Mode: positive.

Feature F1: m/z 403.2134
403.2126 [999] = C23H31O6+ (precursor); 59.0613 [466]; 340.1676 [439] = C21H24O4+•; 302.1159 [407] = C17H18O5+•; 129.0188 [334] = C5H5O4+; 301.1078 [217] = C17H17O5+; 287.0923 [203] = C16H15O5+; 371.1862 [191] = C22H27O5+ (CH4O lost); 333.1321 [146]; 325.1437 [134] = C20H21O4+ (C3H10O2 lost); 388.1883 [129] = C22H28O6+•; 372.1923 [104] = C22H28O5+•; 91.9320 [101]; 341.1714 [100]; 157.0137 [96] = C6H5O5+; 242.0937 [89] = C15H14O3+•; 185.0814 [88] = C9H13O4+; 286.0846 [88] = C16H14O5+•; 271.0966 [82] = C16H15O4+; 270.0880 [77]; 189.0325 [74]; 303.1203 [69]
ID: Composition C23H31O6+; not identified further. (p = 1.00). Retention time: 149 s.

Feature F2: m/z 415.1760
59.0613 [999]; 415.1765 [877] = C23H27O7+ (precursor); 340.1315 [656] = C20H20O5+•; 371.1498 [588] = C21H23O6+ (C2H4O lost); 88.1128 [507]; 342.1100 [377] = C19H18O6+•; 341.1376 [293]; 102.1284 [181]; 325.1073 [164] = C19H17O5+ (C4H10O2 lost); 373.1298 [158] = C20H21O7+ (C3H6 lost); 343.1160 [149]; 327.0871 [143] = C18H15O6+ (C5H12O lost); 299.0918 [127] = C17H15O5+; 297.1116 [120] = C18H17O4+; 356.1251 [118] = C20H20O6+•; 385.1646 [96] = C22H25O6+ (CH2O lost); 312.0997 [89]; 311.1288 [89] = C19H19O4+; 372.1535 [87]; 310.1211 [85]; 329.1021 [76] = C18H17O6+ (C5H10O lost); 326.1146 [76]
ID: Ion formula probably C23H27O7+. (p = 0.79). Retention time: 110 s.

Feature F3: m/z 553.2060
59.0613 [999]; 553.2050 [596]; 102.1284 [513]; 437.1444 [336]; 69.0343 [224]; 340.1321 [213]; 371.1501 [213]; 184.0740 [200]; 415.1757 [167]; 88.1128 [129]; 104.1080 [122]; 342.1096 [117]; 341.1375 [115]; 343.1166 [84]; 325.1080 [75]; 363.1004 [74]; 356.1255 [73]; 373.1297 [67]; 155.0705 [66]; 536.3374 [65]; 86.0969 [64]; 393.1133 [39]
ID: By mass alone: 104.1080 C5H14NO+, 102.1284 C6H16N+, 88.1128 C5H14N+, 86.0969 C5H12N+, 69.0343 C4H5O+, 59.0613 C2H7N2+. Retention time: 114 s.

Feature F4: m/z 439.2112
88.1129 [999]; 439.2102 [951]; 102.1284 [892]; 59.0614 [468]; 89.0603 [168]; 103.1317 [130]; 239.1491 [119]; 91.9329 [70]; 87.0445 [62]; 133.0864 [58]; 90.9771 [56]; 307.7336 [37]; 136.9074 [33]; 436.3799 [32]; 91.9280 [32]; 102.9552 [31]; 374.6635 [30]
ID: Composition C24H32NaO6+; not identified further. Another ion of the same compound would help confirm this. Much of the strong signal is not assigned to this ion. Retention time: 166 s.

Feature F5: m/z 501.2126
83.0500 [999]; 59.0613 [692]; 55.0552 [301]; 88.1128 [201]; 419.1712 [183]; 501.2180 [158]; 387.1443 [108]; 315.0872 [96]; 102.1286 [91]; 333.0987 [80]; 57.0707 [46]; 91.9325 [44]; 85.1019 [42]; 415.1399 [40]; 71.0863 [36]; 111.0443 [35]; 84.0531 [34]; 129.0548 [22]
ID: By mass alone: 102.1286 C6H16N+, 88.1128 C5H14N+, 59.0613 C2H7N2+, 55.0552 C4H7+. Retention time: 112 s.

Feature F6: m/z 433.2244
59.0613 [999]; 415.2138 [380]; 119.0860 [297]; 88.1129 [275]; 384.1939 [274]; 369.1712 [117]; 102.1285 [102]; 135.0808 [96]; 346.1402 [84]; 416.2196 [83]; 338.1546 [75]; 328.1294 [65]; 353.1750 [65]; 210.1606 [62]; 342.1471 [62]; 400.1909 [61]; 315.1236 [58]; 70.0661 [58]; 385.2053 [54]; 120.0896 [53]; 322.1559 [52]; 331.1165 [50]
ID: Composition C24H33O7+; not identified further. Much of the strong signal is not assigned to this ion. Retention time: 114 s.

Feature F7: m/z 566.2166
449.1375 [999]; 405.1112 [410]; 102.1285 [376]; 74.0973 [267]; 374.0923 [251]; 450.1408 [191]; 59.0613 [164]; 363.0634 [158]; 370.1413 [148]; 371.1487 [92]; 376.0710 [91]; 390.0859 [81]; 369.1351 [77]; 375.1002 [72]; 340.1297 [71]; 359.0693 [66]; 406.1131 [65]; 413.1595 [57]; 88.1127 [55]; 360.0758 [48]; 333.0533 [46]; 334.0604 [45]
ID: By mass alone: 102.1285 C6H16N+, 88.1127 C5H14N+, 74.0973 C4H12N+, 59.0613 C2H7N2+. Retention time: 144 s.

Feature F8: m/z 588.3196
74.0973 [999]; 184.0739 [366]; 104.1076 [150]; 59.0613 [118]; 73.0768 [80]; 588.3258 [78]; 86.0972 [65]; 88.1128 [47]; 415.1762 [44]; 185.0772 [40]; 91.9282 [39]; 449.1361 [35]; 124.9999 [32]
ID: By mass alone: 104.1076 C5H14NO+, 86.0972 C5H12N+, 74.0973 C4H12N+, 73.0768 C3H9N2+, 59.0613 C2H7N2+. Retention time: 138 s.

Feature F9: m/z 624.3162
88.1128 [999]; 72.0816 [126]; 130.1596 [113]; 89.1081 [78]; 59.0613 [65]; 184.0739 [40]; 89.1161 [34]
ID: By mass alone: 130.1596 C8H20N+, 89.1081 C4H13N2+, 88.1128 C5H14N+, 72.0816 C4H10N+, 59.0613 C2H7N2+. Retention time: 133 s.

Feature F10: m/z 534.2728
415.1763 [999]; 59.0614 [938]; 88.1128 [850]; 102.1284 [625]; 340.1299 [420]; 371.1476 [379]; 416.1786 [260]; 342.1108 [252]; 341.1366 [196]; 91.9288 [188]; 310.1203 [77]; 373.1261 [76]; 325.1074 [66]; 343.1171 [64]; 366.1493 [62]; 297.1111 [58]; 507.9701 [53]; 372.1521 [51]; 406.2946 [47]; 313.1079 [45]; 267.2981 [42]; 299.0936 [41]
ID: By mass alone: 102.1284 C6H16N+, 88.1128 C5H14N+, 59.0614 C2H7N2+. Retention time: 148 s.

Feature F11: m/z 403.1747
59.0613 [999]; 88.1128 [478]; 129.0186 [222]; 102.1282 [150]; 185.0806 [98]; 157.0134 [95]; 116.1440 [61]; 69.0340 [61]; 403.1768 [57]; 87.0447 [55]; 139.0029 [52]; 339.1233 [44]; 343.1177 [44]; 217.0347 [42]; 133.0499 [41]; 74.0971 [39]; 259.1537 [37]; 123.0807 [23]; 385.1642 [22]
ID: Ion formula probably C22H27O7+. This spectrum alone may not be enough to confirm it. Much of the strong signal is not assigned to this ion. Retention time: 115 s.

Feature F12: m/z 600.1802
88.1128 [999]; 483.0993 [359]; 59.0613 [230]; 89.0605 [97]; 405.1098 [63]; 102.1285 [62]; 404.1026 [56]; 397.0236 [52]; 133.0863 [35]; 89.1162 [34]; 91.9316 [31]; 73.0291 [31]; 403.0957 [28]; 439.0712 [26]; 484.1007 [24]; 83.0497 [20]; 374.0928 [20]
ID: By mass alone: 102.1285 C6H16N+, 89.0605 C4H9O2+, 88.1128 C5H14N+, 59.0613 C2H7N2+. Retention time: 158 s.

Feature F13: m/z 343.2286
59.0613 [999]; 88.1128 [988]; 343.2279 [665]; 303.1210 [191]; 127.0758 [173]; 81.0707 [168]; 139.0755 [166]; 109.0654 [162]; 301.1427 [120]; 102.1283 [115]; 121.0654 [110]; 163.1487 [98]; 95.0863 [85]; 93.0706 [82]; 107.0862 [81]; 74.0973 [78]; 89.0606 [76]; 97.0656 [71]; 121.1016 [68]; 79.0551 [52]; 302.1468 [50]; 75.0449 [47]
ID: By mass alone: 163.1487 C12H19+, 121.1016 C9H13+, 107.0862 C8H11+, 102.1283 C6H16N+, 95.0863 C7H11+, 93.0706 C7H9+, 89.0606 C4H9O2+, 88.1128 C5H14N+, 81.0707 C6H9+, 79.0551 C6H7+, 74.0973 C4H12N+, 59.0613 C2H7N2+. Retention time: 115 s.

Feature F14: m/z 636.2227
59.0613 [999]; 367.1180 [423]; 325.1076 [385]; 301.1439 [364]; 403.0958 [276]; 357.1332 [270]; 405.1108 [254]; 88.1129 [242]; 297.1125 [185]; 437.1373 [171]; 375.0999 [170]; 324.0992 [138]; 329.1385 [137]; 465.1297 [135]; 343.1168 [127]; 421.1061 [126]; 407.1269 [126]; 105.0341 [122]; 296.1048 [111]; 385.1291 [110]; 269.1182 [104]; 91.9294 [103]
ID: By mass alone: 88.1129 C5H14N+, 59.0613 C2H7N2+. Retention time: 113 s.

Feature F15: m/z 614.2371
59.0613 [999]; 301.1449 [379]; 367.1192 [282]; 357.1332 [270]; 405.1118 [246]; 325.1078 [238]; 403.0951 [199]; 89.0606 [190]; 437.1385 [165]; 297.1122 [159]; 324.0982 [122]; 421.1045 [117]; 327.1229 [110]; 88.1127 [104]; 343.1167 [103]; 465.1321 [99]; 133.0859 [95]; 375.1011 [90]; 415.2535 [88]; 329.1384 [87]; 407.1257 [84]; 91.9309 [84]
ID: By mass alone: 89.0606 C4H9O2+, 88.1127 C5H14N+, 59.0613 C2H7N2+. Often a marker: 89.0606 (polyethylene glycol unit); isomers are possible. Retention time: 114 s.

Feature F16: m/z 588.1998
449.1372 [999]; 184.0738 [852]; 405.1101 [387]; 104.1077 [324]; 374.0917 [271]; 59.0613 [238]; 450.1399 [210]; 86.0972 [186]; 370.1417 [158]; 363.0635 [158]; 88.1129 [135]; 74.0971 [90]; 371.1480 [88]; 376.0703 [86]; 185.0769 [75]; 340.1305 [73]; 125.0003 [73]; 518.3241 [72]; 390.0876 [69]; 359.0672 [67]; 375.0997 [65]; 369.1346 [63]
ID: By mass alone: 104.1077 C5H14NO+, 88.1129 C5H14N+, 86.0972 C5H12N+, 74.0971 C4H12N+, 59.0613 C2H7N2+. Often a marker: 104.1077 (choline); isomers are possible. Retention time: 144 s.

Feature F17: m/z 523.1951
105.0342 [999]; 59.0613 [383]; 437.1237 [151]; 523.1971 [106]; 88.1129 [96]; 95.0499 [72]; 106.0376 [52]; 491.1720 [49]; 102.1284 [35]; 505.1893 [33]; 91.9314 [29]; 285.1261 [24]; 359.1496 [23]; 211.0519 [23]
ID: By mass alone: 88.1129 C5H14N+, 59.0613 C2H7N2+. Retention time: 113 s.

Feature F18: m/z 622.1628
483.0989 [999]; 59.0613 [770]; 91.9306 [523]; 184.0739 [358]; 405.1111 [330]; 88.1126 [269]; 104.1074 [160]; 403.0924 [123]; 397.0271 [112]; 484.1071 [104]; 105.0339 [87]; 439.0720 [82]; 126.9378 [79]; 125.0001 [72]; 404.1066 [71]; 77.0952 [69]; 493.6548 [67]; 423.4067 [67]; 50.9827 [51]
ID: By mass alone: 104.1074 C5H14NO+, 88.1126 C5H14N+, 59.0613 C2H7N2+. Often a marker: 104.1074 (choline); isomers are possible. Retention time: 157 s.

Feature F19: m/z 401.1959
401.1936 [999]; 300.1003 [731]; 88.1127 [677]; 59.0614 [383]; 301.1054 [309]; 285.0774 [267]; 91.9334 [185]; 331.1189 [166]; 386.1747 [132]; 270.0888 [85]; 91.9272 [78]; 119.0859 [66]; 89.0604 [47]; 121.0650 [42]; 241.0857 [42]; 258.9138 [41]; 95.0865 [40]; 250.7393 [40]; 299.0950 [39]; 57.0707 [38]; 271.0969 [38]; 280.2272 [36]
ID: By mass alone: 119.0859 C9H11+, 95.0865 C7H11+, 89.0604 C4H9O2+, 88.1127 C5H14N+, 59.0614 C2H7N2+, 57.0707 C4H9+. Retention time: 186 s.

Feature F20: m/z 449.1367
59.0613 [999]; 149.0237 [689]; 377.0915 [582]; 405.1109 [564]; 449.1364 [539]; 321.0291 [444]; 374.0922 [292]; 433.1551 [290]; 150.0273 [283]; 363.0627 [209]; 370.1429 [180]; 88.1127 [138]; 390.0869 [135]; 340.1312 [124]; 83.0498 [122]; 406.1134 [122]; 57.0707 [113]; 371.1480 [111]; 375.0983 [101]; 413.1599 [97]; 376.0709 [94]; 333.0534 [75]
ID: By mass alone: 88.1127 C5H14N+, 59.0613 C2H7N2+, 57.0707 C4H9+. Retention time: 144 s.

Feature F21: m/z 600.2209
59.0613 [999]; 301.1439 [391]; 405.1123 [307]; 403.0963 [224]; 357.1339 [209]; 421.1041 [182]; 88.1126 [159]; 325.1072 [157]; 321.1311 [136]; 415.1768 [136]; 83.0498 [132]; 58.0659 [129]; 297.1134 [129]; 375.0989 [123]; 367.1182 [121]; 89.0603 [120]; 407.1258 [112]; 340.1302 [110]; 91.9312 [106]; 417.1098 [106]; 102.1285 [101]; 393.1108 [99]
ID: By mass alone: 102.1285 C6H16N+, 89.0603 C4H9O2+, 88.1126 C5H14N+, 59.0613 C2H7N2+, 58.0659 C3H8N+. Retention time: 113 s.

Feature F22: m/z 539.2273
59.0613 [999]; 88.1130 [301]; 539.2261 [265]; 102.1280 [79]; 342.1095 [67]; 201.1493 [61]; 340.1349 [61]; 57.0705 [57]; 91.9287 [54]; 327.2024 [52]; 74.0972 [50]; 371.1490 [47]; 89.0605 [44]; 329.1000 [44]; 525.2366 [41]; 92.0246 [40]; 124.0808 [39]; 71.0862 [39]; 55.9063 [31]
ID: By mass alone: 102.1280 C6H16N+, 88.1130 C5H14N+, 74.0972 C4H12N+, 59.0613 C2H7N2+, 57.0705 C4H9+. Retention time: 148 s.

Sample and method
Organism: Homo sapiens
Mass spectrometer: Q-Exactive
Preparation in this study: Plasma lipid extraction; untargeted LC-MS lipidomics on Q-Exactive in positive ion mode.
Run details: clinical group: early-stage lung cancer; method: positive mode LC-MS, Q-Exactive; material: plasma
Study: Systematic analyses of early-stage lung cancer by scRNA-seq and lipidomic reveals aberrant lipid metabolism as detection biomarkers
